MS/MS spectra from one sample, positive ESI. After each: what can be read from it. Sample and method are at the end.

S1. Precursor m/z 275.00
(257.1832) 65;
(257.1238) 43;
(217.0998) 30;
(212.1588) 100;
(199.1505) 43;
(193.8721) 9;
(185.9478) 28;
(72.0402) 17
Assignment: Likely inorganic or metal-containing ion. This scan alone may not settle the call. Eluted at 531 s.

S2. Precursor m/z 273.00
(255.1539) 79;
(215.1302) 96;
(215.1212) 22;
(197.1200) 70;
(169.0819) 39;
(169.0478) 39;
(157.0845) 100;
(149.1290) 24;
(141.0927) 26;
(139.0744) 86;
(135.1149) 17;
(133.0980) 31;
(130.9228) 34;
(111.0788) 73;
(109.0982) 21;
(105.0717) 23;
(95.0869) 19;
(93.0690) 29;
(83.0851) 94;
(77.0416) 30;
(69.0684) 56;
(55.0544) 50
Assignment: Likely inorganic or metal-containing ion. This scan alone may not settle the call. Eluted at 531 s.

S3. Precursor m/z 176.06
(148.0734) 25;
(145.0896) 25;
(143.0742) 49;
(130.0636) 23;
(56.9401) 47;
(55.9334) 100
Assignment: Likely inorganic or metal-containing ion. This scan alone may not settle the call. Eluted at 531 s.

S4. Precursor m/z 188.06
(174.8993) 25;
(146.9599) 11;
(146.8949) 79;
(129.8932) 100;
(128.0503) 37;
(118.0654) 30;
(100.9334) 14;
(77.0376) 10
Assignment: Likely inorganic or metal-containing ion. This scan alone may not settle the call. Eluted at 531 s.

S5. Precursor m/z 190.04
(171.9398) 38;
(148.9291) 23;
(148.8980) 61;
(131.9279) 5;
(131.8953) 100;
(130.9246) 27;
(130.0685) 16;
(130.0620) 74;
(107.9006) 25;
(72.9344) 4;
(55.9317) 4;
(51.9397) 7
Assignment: Likely inorganic or metal-containing ion. This scan alone may not settle the call. Eluted at 531 s.

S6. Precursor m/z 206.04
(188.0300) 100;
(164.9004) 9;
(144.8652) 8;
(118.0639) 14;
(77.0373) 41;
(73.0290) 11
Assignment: Likely inorganic or metal-containing ion. This scan alone may not settle the call. Eluted at 532 s.

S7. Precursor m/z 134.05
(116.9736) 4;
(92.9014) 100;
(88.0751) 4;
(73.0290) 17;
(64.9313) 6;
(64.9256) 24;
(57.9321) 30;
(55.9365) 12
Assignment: Likely inorganic or metal-containing ion. This scan alone may not settle the call. Eluted at 532 s.

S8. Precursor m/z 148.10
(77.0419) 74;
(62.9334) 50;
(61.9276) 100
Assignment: Likely inorganic or metal-containing ion. This scan alone may not settle the call. Eluted at 532 s.

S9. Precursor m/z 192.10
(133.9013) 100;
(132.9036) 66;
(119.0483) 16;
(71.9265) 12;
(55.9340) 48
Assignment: Likely inorganic or metal-containing ion. This scan alone may not settle the call. The spectrum may be mixed. Eluted at 532 s.

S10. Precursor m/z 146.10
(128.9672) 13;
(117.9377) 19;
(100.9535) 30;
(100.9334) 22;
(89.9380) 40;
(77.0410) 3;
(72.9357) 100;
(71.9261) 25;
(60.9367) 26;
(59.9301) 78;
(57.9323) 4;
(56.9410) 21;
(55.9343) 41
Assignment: Likely inorganic or metal-containing ion. Eluted at 532 s.

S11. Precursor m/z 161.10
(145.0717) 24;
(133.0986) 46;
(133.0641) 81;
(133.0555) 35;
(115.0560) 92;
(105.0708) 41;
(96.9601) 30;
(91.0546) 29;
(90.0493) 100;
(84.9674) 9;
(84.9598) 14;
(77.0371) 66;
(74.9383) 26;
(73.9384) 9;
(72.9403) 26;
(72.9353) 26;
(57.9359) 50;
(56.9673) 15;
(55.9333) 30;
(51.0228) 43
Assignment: Likely inorganic or metal-containing ion. This scan alone may not settle the call. Eluted at 532 s.

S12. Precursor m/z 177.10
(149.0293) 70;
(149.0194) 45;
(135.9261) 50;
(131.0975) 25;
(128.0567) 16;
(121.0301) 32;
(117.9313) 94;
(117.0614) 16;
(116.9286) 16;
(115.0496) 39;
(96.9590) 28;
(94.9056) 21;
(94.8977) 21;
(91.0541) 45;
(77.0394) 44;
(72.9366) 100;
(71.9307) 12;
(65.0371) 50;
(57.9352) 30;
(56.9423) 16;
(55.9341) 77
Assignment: Likely inorganic or metal-containing ion. This scan alone may not settle the call. Eluted at 532 s.

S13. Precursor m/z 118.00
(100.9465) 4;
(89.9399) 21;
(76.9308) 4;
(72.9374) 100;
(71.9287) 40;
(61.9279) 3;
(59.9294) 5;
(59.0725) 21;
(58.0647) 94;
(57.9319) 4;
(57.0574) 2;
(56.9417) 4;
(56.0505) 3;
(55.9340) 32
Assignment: Likely inorganic or metal-containing ion. Eluted at 532 s.

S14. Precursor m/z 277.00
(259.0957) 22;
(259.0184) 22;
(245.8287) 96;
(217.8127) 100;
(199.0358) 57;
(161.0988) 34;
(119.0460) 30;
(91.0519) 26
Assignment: Likely inorganic or metal-containing ion. This scan alone may not settle the call. Eluted at 533 s.

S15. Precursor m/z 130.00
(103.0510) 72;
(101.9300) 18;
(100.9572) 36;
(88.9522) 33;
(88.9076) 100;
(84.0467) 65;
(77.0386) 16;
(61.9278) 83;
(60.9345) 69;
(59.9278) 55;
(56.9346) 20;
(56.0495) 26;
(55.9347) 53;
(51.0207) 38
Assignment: Likely inorganic or metal-containing ion. Eluted at 533 s.

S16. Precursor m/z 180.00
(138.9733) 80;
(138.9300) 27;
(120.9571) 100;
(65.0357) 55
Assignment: Likely inorganic or metal-containing ion. This scan alone may not settle the call. Eluted at 533 s.

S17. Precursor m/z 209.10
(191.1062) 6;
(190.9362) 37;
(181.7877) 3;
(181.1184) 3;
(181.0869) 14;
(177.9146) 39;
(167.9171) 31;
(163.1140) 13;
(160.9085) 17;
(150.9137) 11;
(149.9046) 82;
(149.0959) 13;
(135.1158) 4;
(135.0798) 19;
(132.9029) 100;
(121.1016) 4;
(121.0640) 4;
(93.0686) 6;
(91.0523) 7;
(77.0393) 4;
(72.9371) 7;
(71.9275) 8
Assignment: Likely inorganic or metal-containing ion. Eluted at 533 s.

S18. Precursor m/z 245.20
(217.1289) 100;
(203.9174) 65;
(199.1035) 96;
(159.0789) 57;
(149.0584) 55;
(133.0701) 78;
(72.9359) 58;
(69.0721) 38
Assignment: Likely inorganic or metal-containing ion. This scan alone may not settle the call. Eluted at 533 s.

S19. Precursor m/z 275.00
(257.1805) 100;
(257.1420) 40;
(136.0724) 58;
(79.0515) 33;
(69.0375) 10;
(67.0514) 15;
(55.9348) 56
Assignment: Likely inorganic or metal-containing ion. This scan alone may not settle the call. Eluted at 533 s.

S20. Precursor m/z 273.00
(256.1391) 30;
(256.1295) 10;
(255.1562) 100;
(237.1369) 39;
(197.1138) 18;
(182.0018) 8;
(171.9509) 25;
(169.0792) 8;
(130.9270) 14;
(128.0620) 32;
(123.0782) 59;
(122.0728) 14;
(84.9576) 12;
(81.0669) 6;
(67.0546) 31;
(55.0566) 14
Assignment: Likely inorganic or metal-containing ion. This scan alone may not settle the call. Eluted at 533 s.

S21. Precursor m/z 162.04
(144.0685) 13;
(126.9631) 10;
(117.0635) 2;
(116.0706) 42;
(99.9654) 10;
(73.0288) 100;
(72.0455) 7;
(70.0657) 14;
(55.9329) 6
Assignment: Low-mass fragments fit 73.0288 C3H5O2+. Formula: undetermined. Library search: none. Eluted at 534 s.

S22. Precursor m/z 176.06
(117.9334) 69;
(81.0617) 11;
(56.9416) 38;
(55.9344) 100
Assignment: Likely inorganic or metal-containing ion. This scan alone may not settle the call. Eluted at 534 s.

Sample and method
Organism or sample type: Mus musculus
Instrument: ABI Sciex 5600 TripleTOF
Preparation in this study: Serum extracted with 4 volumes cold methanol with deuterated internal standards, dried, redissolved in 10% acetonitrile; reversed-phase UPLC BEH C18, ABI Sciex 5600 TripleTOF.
Genotype: wild type
Material: serum
Treatment: none (chow diet)
Run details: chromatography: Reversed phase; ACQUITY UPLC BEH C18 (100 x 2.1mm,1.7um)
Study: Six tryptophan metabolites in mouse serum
